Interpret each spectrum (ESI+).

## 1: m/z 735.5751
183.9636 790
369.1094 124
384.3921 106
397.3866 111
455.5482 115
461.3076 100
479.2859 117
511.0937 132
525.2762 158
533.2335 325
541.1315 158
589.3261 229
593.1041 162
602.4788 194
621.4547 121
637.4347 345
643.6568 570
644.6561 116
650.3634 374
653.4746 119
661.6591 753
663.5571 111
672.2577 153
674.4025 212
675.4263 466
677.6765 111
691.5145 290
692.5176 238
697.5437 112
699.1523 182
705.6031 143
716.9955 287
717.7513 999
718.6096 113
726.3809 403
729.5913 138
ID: Tentative composition C42H80NaO8+. Another ion of the same compound would help confirm this. Retention 1438 s.

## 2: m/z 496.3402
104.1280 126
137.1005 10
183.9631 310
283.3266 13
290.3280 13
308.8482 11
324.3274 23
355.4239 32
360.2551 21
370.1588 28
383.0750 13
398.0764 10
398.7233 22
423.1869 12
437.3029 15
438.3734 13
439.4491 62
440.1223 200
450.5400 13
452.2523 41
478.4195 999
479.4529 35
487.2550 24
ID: Tentative composition C24H51NO7P+. Some main peaks are unassigned, so the spectrum may be mixed. Retention 1450 s.

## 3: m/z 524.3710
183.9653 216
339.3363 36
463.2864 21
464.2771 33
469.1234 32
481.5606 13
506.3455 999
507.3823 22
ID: The ion is C26H55NO7P+. A better scan would help confirm this. Some main peaks are unassigned, so the spectrum may be mixed. Retention 1454 s.

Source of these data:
Organism: Homo sapiens
Mass spectrometer: LTQ Orbitrap Velos
Time: 36 h
Extract: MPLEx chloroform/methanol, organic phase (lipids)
Material: cultured lung cells, lipid extract
Method: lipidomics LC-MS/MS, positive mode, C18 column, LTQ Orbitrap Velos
Treatment: mock infection
Strain: Calu-3
Project: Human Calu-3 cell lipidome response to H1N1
Tags: omics, lipidomics, H7N9
